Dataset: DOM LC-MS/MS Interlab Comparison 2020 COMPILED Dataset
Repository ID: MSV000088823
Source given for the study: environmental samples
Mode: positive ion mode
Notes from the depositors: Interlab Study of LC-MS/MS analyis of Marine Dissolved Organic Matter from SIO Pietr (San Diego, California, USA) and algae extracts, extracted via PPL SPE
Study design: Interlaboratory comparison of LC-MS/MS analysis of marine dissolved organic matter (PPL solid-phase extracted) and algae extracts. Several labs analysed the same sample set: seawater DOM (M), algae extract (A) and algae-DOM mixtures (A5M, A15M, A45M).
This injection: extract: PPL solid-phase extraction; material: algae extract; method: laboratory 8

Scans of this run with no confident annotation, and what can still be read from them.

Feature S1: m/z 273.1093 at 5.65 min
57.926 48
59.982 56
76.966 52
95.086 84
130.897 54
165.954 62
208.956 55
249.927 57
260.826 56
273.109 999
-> The ion is C14H18NaO4+. Another ion of the same compound would help confirm this.

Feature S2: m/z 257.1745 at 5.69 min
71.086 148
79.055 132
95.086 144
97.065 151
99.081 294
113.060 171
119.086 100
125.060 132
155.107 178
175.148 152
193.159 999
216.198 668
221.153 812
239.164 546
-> Likely formula C14H24O4 ([M+H]+, ion C14H25O4+). Confidence 0.89.
Annotated peaks: 71.086 = C5H11+; 79.055 = C6H7+; 95.086 = C7H11+; 97.065 = C6H9O+; 99.081 = C6H11O+; 113.060 = C6H9O2+; 119.086 = C9H11+; 125.060 = C7H9O2+; 155.107 = C9H15O2+; 175.148 = C13H19+; 193.159 = C13H21O+; 221.153 = C14H21O2+; 239.164 = C14H23O3+

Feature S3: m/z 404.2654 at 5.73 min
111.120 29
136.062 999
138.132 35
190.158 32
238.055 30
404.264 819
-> Ion formula probably C21H34N5O3+. Likely class: Imidazopyrimidines. This scan alone may not settle the call. Confidence 0.71.
Annotated peaks: 136.062 = C5H6N5+; 404.264 = C21H34N5O3+ (precursor)

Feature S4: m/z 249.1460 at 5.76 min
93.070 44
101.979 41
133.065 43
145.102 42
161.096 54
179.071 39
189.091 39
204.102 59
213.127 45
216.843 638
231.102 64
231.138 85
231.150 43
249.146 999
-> The ion is C13H22NaO3+. Another ion of the same compound would help confirm this.

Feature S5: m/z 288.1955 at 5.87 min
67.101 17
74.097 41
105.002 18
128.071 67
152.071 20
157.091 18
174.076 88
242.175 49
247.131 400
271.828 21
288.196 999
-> Ion formula probably C18H26NO2+. Another ion of the same compound would help confirm this.

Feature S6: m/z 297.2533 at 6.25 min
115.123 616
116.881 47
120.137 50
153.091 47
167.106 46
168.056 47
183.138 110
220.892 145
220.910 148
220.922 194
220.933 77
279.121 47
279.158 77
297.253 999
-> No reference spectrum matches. No confident formula. Low-mass fragments fit 115.123 C6H15N2+.

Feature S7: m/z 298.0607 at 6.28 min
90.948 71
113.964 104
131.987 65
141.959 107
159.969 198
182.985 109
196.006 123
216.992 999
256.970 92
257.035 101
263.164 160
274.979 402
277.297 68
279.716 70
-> Likely inorganic or metal-containing ion. Confidence 0.80.

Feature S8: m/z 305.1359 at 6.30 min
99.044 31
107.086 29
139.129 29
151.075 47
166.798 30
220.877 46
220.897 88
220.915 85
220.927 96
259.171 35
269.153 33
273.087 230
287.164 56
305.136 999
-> The ion is C15H22NaO5+. Another ion of the same compound would help confirm this.

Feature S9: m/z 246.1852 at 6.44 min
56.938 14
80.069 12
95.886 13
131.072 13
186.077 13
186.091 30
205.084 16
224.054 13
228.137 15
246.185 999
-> Ion formula probably C16H24NO+. Another ion of the same compound would help confirm this.

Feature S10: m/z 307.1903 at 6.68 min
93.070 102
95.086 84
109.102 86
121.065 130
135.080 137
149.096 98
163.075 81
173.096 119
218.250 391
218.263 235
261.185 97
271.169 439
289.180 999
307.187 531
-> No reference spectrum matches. No confident formula. Losses from the precursor: H2O to 289.180, 2 H2O to 271.169. Low-mass fragments fit 173.096 C12H13O+, 149.096 C10H13O+, 135.080 C9H11O+, 121.065 C8H9O+, 109.102 C8H13+, 95.086 C7H11+, 93.070 C7H9+.

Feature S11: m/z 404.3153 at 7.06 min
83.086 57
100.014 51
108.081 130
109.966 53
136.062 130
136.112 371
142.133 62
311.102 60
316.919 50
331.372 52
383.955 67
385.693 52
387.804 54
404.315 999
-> Likely formula C25H41NO3 ([M+H]+, ion C25H42NO3+).

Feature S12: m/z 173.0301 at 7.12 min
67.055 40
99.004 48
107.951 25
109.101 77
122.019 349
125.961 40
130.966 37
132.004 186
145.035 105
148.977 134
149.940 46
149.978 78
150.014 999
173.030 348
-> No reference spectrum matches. No confident formula. Losses from the precursor: CO to 145.035.

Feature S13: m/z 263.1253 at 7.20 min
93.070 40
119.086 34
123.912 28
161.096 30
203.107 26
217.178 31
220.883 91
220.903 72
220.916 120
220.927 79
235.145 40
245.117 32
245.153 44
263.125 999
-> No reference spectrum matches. No confident formula. Low-mass fragments fit 119.086 C9H11+, 93.070 C7H9+.

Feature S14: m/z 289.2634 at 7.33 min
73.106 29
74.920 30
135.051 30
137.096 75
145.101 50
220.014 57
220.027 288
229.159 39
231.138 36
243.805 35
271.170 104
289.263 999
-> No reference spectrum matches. No confident formula. Low-mass fragments fit 145.101 C11H13+.

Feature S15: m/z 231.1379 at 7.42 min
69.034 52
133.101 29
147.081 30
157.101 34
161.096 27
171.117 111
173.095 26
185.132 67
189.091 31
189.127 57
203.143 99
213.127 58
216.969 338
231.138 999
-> The ion is C15H19O2+. Confidence 1.00.
Annotated peaks: 69.034 = C4H5O+; 133.101 = C10H13+; 147.081 = C10H11O+; 157.101 = C12H13+; 161.096 = C11H13O+; 171.117 = C13H15+; 185.132 = C14H17+; 189.091 = C12H13O2+; 189.127 = C13H17O+; 203.143 = C14H19O+; 213.127 = C15H17O+; 231.138 = C15H19O2+ (precursor)

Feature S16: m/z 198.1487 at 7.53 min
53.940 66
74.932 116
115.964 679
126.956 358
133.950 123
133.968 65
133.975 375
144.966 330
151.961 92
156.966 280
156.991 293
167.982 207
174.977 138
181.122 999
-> The ion is C11H20NO2+. Much of the strong signal is not assigned to this ion.

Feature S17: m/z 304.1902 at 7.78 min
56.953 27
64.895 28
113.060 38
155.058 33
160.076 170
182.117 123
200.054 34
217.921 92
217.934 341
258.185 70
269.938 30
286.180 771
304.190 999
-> Ion formula probably C18H26NO3+. Confidence 0.68.
Annotated peaks: 113.060 = C6H9O2+; 160.076 = C10H10NO+; 182.117 = C10H16NO2+; 258.185 = C17H24NO+; 286.180 = C18H24NO2+; 304.190 = C18H26NO3+ (precursor)

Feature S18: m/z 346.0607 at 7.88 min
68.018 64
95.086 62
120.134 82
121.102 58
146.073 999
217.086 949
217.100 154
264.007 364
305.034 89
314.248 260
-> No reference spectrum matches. No confident formula. Low-mass fragments fit 121.102 C9H13+, 95.086 C7H11+.

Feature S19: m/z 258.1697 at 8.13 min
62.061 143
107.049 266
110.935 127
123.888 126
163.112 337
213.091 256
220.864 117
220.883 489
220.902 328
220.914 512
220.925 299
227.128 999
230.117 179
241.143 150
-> The ion is C13H24NO4+.

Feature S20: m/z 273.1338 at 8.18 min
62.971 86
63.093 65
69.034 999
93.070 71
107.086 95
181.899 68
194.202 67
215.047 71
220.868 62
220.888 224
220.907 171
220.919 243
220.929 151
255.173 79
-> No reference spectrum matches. No confident formula. Low-mass fragments fit 107.086 C8H11+, 93.070 C7H9+.

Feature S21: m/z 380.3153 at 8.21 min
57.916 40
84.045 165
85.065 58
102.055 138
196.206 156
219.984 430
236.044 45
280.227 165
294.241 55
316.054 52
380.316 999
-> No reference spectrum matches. No confident formula. Low-mass fragments fit 102.055 C4H8NO2+, 85.065 C5H9O+.

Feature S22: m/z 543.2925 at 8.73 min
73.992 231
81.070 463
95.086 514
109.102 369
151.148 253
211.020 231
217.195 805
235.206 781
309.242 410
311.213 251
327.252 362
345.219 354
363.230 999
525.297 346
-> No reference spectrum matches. No confident formula. Losses from the precursor: C6H12O6 to 363.230. Low-mass fragments fit 151.148 C11H19+, 109.102 C8H13+, 95.086 C7H11+, 81.070 C6H9+.

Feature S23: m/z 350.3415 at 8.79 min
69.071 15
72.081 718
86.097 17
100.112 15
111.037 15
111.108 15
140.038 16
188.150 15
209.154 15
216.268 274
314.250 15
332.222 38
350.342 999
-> Ion formula probably C23H44NO+. This scan alone may not settle the call. Confidence 0.78.
Annotated peaks: 72.081 = C4H10N+; 350.342 = C23H44NO+ (precursor)

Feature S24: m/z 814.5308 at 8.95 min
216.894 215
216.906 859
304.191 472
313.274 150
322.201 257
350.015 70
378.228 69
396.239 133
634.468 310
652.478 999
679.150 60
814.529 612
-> Ion formula probably C43H76NO13+. Confidence 0.54.
Annotated peaks: 304.191 = C18H26NO3+; 313.274 = C19H37O3+; 322.201 = C18H28NO4+; 378.228 = C21H32NO5+; 396.239 = C21H34NO6+; 634.468 = C37H64NO7+; 652.478 = C37H66NO8+; 814.529 = C43H76NO13+ (precursor)

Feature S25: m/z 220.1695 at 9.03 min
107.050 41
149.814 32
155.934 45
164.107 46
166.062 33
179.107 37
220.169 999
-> Ion formula probably C14H22NO+.

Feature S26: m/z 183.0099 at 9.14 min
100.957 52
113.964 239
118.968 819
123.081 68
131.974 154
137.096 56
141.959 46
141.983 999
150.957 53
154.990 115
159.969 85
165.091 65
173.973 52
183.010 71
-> Likely inorganic or metal-containing ion. Confidence 0.80.

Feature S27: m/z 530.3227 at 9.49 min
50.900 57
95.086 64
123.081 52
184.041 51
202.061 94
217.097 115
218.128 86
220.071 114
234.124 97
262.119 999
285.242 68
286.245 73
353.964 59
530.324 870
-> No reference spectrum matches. No confident formula. Low-mass fragments fit 123.081 C8H11O+, 95.086 C7H11+.

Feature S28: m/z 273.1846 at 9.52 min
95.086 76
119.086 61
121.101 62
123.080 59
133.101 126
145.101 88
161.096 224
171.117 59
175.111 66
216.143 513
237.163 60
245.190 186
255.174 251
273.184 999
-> The ion is C18H25O2+. Confidence 0.99.
Annotated peaks: 95.086 = C7H11+; 119.086 = C9H11+; 121.101 = C9H13+; 123.080 = C8H11O+; 133.101 = C10H13+; 145.101 = C11H13+; 161.096 = C11H13O+; 171.117 = C13H15+; 175.111 = C12H15O+; 237.163 = C18H21+; 245.190 = C17H25O+; 255.174 = C18H23O+; 273.184 = C18H25O2+ (precursor)

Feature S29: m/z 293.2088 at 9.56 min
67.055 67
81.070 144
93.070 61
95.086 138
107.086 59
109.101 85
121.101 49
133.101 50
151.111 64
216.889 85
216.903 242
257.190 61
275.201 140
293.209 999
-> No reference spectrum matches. No confident formula. Low-mass fragments fit 109.101 C8H13+, 95.086 C7H11+, 93.070 C7H9+, 81.070 C6H9+.
